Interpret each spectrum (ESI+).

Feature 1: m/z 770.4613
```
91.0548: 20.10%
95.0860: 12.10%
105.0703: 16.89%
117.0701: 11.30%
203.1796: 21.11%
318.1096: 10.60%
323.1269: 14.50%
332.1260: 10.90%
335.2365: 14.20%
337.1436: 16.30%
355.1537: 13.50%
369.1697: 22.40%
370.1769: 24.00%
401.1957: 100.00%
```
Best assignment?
By mass alone: 117.0701 C9H9+, 105.0703 C8H9+, 95.0860 C7H11+, 91.0548 C7H7+. No formula scored well. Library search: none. Collision energy 27.5.

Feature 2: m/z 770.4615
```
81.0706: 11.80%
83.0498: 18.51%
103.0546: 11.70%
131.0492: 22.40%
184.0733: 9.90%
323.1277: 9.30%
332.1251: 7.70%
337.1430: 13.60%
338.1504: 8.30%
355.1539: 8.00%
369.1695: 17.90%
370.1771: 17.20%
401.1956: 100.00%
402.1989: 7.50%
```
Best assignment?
By mass alone: 103.0546 C8H7+, 83.0498 C5H7O+. No formula scored well. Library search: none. Collision energy 27.5.

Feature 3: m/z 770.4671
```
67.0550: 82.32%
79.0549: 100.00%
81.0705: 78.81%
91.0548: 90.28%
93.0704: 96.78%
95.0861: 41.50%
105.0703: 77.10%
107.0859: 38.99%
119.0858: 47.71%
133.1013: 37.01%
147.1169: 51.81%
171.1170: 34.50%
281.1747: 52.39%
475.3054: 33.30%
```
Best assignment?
By mass alone: 171.1170 C13H15+, 147.1169 C11H15+, 133.1013 C10H13+, 119.0858 C9H11+, 107.0859 C8H11+, 105.0703 C8H9+, 95.0861 C7H11+, 93.0704 C7H9+, 91.0548 C7H7+. No formula scored well. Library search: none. Collision energy 27.5.

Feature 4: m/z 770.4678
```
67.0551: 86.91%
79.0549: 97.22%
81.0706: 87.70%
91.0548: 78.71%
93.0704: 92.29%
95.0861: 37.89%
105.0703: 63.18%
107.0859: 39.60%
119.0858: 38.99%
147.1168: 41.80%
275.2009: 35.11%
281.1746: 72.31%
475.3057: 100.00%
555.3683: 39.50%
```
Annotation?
By mass alone: 147.1168 C11H15+, 119.0858 C9H11+, 107.0859 C8H11+, 105.0703 C8H9+, 95.0861 C7H11+, 93.0704 C7H9+, 91.0548 C7H7+. No formula scored well. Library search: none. Collision energy 27.5.

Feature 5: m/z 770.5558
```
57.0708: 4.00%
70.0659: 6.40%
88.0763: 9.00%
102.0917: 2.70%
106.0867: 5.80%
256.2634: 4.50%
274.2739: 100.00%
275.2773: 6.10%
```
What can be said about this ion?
By mass alone: 106.0867 C4H12NO2+, 88.0763 C4H10NO+. No formula scored well. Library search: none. Collision energy 27.5.

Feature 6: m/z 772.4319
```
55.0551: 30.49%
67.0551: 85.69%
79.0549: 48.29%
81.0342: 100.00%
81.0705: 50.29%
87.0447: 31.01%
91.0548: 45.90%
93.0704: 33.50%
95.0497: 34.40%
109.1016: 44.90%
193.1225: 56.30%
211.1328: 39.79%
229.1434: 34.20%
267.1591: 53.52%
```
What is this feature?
By mass alone: 109.1016 C8H13+, 95.0497 C6H7O+, 93.0704 C7H9+, 91.0548 C7H7+, 87.0447 C4H7O2+. No formula scored well. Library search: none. Collision energy 27.5.

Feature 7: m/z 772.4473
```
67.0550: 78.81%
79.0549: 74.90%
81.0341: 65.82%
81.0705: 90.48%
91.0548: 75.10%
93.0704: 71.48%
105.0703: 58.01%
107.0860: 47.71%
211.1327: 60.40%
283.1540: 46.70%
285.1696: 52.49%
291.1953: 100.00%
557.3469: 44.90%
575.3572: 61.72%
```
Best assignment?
Ion C39H66NO14+, likely [M+NH4]+ of C39H62O14; structure open. Collision energy 27.5.
Peak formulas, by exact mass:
- 575.3572 C33H51O8+
- 291.1953 C18H27O3+
- 285.1696 C15H25O5+
- 283.1540 C15H23O5+
- 211.1327 C12H19O3+
- 107.0860 C8H11+
- 105.0703 C8H9+
- 93.0704 C7H9+
- 91.0548 C7H7+
- 81.0705 C6H9+
- 81.0341 C5H5O+
- 79.0549 C6H7+
- 67.0550 C5H7+

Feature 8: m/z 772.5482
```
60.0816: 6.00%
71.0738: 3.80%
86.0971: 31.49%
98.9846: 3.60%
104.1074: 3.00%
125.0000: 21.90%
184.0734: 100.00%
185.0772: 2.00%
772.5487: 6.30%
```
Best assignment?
Likely the lipid PC 34:3;O (C42H78NO9P, [M+H]+). Collision energy 27.5.
Peak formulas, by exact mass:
- 772.5487 C42H79NO9P+ precursor
- 184.0734 C5H15NO4P+
- 125.0000 C2H6O4P+
- 86.0971 C5H12N+
- 60.0816 C3H10N+

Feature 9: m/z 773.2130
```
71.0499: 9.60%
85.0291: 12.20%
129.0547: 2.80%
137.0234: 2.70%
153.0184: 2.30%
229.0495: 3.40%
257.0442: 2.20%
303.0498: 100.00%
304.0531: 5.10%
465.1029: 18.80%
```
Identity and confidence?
Ion C33H41O21+, likely [M+H]+ of C33H40O21; structure open. Class: Flavonoids. Collision energy 27.5.
Ranked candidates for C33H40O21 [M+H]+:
- CC1OC(OC2C(Oc3c(-c4ccc(O)c(O)c4)oc4cc(OC5OC(CO)C(O)C(O)C5O)cc(O)c4c3=O)OC(CO)C(O)C2O)C(O)C(O)C1O: 8%
- CC1OC(OCC2OC(Oc3c(-c4ccc(O)cc4)oc4cc(O)c(OC5OC(CO)C(O)C(O)C5O)c(O)c4c3=O)C(O)C(O)C2O)C(O)C(O)C1O: 4%
- CC1OC(OCC2OC(Oc3cc(O)c4c(=O)c(OC5OC(CO)C(O)C(O)C5O)c(-c5ccc(O)c(O)c5)oc4c3)C(O)C(O)C2O)C(O)C(O)C1O: 3%
- none of these: 85%
Peak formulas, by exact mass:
- 465.1029 C21H21O12+
- 303.0498 C15H11O7+
- 85.0291 C4H5O2+
- 71.0499 C4H7O+

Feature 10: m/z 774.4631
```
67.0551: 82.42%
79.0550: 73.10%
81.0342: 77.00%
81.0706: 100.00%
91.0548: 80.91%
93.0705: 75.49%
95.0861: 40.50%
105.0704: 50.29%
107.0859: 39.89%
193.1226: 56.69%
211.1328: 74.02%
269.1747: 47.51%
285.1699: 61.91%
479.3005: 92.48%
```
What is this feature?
Ion C39H68NO14+, likely [M+NH4]+ of C39H64O14; structure open. Collision energy 27.5.
Peak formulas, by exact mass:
- 479.3005 C27H43O7+
- 285.1699 C15H25O5+
- 269.1747 C15H25O4+
- 211.1328 C12H19O3+
- 193.1226 C12H17O2+
- 107.0859 C8H11+
- 105.0704 C8H9+
- 95.0861 C7H11+
- 93.0705 C7H9+
- 91.0548 C7H7+
- 81.0706 C6H9+
- 81.0342 C5H5O+
- 79.0550 C6H7+
- 67.0551 C5H7+

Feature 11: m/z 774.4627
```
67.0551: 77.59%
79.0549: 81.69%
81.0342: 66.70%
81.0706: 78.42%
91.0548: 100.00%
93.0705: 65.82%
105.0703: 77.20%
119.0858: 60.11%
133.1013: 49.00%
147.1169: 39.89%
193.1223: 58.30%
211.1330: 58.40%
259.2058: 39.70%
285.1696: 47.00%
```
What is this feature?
Ion C39H68NO14+, likely [M+NH4]+ of C39H64O14; structure open. Collision energy 27.5.
Peak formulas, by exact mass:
- 285.1696 C15H25O5+
- 259.2058 C18H27O+
- 211.1330 C12H19O3+
- 193.1223 C12H17O2+
- 147.1169 C11H15+
- 133.1013 C10H13+
- 119.0858 C9H11+
- 105.0703 C8H9+
- 93.0705 C7H9+
- 91.0548 C7H7+
- 81.0706 C6H9+
- 81.0342 C5H5O+
- 79.0549 C6H7+
- 67.0551 C5H7+

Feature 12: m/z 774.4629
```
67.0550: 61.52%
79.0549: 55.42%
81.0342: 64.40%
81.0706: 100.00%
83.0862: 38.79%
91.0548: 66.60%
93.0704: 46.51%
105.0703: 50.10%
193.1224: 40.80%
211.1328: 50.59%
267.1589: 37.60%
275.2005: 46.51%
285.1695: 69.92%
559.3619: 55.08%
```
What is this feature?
Ion C39H68NO14+, likely [M+NH4]+ of C39H64O14; structure open. Collision energy 27.5.
Peak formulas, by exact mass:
- 285.1695 C15H25O5+
- 275.2005 C18H27O2+
- 267.1589 C15H23O4+
- 211.1328 C12H19O3+
- 193.1224 C12H17O2+
- 105.0703 C8H9+
- 93.0704 C7H9+
- 91.0548 C7H7+
- 83.0862 C6H11+
- 81.0706 C6H9+
- 81.0342 C5H5O+
- 79.0549 C6H7+
- 67.0550 C5H7+

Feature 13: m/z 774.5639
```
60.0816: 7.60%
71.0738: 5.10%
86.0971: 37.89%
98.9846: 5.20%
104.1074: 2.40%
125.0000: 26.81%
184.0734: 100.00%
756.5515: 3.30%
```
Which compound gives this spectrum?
Ion C42H81NO9P+, likely [M+H]+ of C42H80NO9P; structure open. Class: Glycerophospholipids. Collision energy 27.5.
Peak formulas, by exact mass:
- 184.0734 C5H15NO4P+
- 125.0000 C2H6O4P+
- 98.9846 H4O4P+
- 86.0971 C5H12N+
- 60.0816 C3H10N+

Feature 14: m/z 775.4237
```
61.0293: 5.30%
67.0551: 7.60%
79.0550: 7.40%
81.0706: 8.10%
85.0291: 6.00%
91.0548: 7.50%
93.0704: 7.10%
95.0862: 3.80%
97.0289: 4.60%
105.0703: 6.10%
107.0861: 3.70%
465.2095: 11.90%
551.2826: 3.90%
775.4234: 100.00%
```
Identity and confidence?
By mass alone: 107.0861 C8H11+, 105.0703 C8H9+, 97.0289 C5H5O2+, 95.0862 C7H11+, 93.0704 C7H9+, 91.0548 C7H7+, 85.0291 C4H5O2+. No formula scored well. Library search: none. Collision energy 27.5.

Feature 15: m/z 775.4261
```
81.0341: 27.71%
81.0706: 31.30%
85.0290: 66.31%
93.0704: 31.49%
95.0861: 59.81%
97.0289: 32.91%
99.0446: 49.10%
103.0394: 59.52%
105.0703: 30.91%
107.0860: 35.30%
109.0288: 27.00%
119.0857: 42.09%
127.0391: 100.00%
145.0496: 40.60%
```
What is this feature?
Best ion formula, uncertain: C42H63O13+. Collision energy 27.5.
Peak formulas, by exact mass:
- 145.0496 C6H9O4+
- 127.0391 C6H7O3+
- 119.0857 C9H11+
- 109.0288 C6H5O2+
- 107.0860 C8H11+
- 105.0703 C8H9+
- 103.0394 C4H7O3+
- 99.0446 C5H7O2+
- 97.0289 C5H5O2+
- 95.0861 C7H11+
- 93.0704 C7H9+
- 85.0290 C4H5O2+
- 81.0706 C6H9+
- 81.0341 C5H5O+

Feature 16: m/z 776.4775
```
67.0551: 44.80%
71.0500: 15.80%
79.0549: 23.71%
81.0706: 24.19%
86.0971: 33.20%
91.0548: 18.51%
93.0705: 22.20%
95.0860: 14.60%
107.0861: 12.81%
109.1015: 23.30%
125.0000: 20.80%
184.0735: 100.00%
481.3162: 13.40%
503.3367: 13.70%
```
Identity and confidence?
By mass alone: 109.1015 C8H13+, 107.0861 C8H11+, 95.0860 C7H11+, 93.0705 C7H9+, 91.0548 C7H7+, 86.0971 C5H12N+. No formula scored well. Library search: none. Collision energy 27.5.

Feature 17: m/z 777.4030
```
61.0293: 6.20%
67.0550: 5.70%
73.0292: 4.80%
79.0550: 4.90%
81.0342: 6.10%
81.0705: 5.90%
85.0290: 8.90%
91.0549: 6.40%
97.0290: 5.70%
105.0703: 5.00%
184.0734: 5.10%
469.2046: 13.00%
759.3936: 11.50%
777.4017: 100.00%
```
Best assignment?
Precursor loses H2O to 759.3936. By mass alone: 105.0703 C8H9+, 97.0290 C5H5O2+, 85.0290 C4H5O2+, 81.0705 C6H9+. No formula scored well. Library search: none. Collision energy 27.5.

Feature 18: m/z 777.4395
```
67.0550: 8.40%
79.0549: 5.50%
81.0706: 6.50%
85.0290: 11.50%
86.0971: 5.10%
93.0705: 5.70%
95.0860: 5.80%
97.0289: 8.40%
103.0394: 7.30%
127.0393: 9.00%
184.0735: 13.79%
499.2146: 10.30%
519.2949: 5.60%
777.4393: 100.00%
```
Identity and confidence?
By mass alone: 127.0393 C6H7O3+, 103.0394 C4H7O3+, 97.0289 C5H5O2+, 95.0860 C7H11+, 93.0705 C7H9+, 85.0290 C4H5O2+, 79.0549 C6H7+. No formula scored well. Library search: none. Collision energy 27.5.

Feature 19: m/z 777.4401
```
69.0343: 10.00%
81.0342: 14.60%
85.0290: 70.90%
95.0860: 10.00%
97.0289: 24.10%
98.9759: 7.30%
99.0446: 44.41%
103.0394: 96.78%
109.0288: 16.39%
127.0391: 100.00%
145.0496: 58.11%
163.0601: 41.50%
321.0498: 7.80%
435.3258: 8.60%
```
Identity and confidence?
Ion C42H65O13+, likely [M+H]+ of C42H64O13; structure open. Collision energy 27.5.
Peak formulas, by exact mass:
- 435.3258 C30H43O2+
- 163.0601 C6H11O5+
- 145.0496 C6H9O4+
- 127.0391 C6H7O3+
- 109.0288 C6H5O2+
- 103.0394 C4H7O3+
- 99.0446 C5H7O2+
- 97.0289 C5H5O2+
- 95.0860 C7H11+
- 85.0290 C4H5O2+
- 81.0342 C5H5O+
- 69.0343 C4H5O+

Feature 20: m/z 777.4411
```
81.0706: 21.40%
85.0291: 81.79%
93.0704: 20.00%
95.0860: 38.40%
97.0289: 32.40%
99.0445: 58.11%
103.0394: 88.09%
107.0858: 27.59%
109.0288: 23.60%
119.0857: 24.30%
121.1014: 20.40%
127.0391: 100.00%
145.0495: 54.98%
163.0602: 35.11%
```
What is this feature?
Ion C42H65O13+, likely [M+H]+ of C42H64O13; structure open. Collision energy 27.5.
Peak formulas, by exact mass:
- 163.0602 C6H11O5+
- 145.0495 C6H9O4+
- 127.0391 C6H7O3+
- 121.1014 C9H13+
- 119.0857 C9H11+
- 109.0288 C6H5O2+
- 107.0858 C8H11+
- 103.0394 C4H7O3+
- 99.0445 C5H7O2+
- 97.0289 C5H5O2+
- 95.0860 C7H11+
- 93.0704 C7H9+
- 85.0291 C4H5O2+
- 81.0706 C6H9+

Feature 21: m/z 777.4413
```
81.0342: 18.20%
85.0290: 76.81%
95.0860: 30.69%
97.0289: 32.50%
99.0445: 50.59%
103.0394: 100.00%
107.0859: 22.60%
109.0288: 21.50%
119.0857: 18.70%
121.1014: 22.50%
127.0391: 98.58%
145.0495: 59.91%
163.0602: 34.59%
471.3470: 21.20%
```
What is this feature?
Ion C42H65O13+, likely [M+H]+ of C42H64O13; structure open. Collision energy 27.5.
Peak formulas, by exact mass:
- 471.3470 C30H47O4+
- 163.0602 C6H11O5+
- 145.0495 C6H9O4+
- 127.0391 C6H7O3+
- 121.1014 C9H13+
- 119.0857 C9H11+
- 109.0288 C6H5O2+
- 107.0859 C8H11+
- 103.0394 C4H7O3+
- 99.0445 C5H7O2+
- 97.0289 C5H5O2+
- 95.0860 C7H11+
- 85.0290 C4H5O2+
- 81.0342 C5H5O+

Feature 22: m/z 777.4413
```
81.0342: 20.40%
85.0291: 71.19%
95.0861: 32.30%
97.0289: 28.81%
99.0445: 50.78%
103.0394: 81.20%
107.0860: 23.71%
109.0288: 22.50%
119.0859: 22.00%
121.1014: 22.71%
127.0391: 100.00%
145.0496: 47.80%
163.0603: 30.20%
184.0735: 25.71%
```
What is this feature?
Ion C42H65O13+, likely [M+H]+ of C42H64O13; structure open. Collision energy 27.5.
Peak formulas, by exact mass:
- 184.0735 C9H12O4+•
- 163.0603 C6H11O5+
- 145.0496 C6H9O4+
- 127.0391 C6H7O3+
- 121.1014 C9H13+
- 119.0859 C9H11+
- 109.0288 C6H5O2+
- 107.0860 C8H11+
- 103.0394 C4H7O3+
- 99.0445 C5H7O2+
- 97.0289 C5H5O2+
- 95.0861 C7H11+
- 85.0291 C4H5O2+
- 81.0342 C5H5O+

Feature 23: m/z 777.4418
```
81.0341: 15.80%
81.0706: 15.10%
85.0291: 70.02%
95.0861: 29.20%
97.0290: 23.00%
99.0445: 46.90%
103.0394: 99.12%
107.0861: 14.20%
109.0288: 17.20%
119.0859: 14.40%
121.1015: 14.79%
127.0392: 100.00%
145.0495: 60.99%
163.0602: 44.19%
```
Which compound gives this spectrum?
Ion C42H65O13+, likely [M+H]+ of C42H64O13; structure open. Collision energy 27.5.
Peak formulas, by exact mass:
- 163.0602 C6H11O5+
- 145.0495 C6H9O4+
- 127.0392 C6H7O3+
- 121.1015 C9H13+
- 119.0859 C9H11+
- 109.0288 C6H5O2+
- 107.0861 C8H11+
- 103.0394 C4H7O3+
- 99.0445 C5H7O2+
- 97.0290 C5H5O2+
- 95.0861 C7H11+
- 85.0291 C4H5O2+
- 81.0706 C6H9+
- 81.0341 C5H5O+

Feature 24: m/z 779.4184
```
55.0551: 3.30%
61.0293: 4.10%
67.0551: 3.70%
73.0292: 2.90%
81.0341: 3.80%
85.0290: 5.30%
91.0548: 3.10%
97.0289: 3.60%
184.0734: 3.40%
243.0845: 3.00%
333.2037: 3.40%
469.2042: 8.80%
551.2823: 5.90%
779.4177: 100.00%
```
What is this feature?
By mass alone: 97.0289 C5H5O2+, 91.0548 C7H7+, 85.0290 C4H5O2+, 81.0341 C5H5O+. No formula scored well. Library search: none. Collision energy 27.5.

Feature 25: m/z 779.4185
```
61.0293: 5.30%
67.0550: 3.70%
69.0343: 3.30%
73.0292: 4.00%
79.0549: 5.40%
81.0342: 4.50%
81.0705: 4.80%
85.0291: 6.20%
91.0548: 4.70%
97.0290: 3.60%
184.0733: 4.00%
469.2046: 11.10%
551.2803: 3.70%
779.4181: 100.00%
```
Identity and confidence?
By mass alone: 97.0290 C5H5O2+, 91.0548 C7H7+, 85.0291 C4H5O2+, 81.0705 C6H9+. No formula scored well. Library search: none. Collision energy 27.5.

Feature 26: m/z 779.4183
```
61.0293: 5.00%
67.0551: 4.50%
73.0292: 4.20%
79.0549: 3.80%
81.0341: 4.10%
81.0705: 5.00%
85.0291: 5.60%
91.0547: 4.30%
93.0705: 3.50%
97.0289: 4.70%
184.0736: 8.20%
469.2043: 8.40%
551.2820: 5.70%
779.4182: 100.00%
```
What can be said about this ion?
By mass alone: 97.0289 C5H5O2+, 93.0705 C7H9+, 91.0547 C7H7+, 85.0291 C4H5O2+, 81.0341 C5H5O+. No formula scored well. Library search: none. Collision energy 27.5.

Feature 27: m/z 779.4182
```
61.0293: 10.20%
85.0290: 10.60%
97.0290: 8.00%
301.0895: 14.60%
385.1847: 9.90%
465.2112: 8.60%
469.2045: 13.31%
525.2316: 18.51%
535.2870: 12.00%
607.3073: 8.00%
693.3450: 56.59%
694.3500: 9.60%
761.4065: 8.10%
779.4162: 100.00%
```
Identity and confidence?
Ion C39H64NaO14+, likely [M+Na]+ of C39H64O14; structure open. Collision energy 27.5.
Peak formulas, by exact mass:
- 779.4162 C39H64NaO14+ precursor
- 693.3450 C34H54NaO13+ loss of C5H10O
- 535.2870 C27H44NaO9+
- 525.2316 C24H38NaO11+
- 469.2045 C21H34NaO10+
- 465.2112 C22H34NaO9+
- 385.1847 C17H30NaO8+
- 301.0895 C11H18NaO8+
- 97.0290 C5H5O2+
- 85.0290 C4H5O2+
- 61.0293 C2H5O2+

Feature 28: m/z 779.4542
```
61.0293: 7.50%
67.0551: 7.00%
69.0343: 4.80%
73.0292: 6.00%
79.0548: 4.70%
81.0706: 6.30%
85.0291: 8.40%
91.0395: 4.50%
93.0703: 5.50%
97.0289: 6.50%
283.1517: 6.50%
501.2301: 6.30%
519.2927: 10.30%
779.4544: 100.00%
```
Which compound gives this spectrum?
By mass alone: 97.0289 C5H5O2+, 93.0703 C7H9+, 91.0395 C3H7O3+, 79.0548 C6H7+. No formula scored well. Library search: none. Collision energy 27.5.

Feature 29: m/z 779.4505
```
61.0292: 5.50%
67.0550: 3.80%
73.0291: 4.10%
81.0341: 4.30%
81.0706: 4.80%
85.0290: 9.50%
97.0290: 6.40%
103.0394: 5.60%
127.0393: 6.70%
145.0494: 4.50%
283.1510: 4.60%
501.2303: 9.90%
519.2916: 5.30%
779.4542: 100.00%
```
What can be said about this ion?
By mass alone: 127.0393 C6H7O3+, 103.0394 C4H7O3+, 97.0290 C5H5O2+, 85.0290 C4H5O2+, 81.0341 C5H5O+. No formula scored well. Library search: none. Collision energy 27.5.

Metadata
Study organism: Schisandra chinensis
Mass spectrometer: Q Exactive
Dataset: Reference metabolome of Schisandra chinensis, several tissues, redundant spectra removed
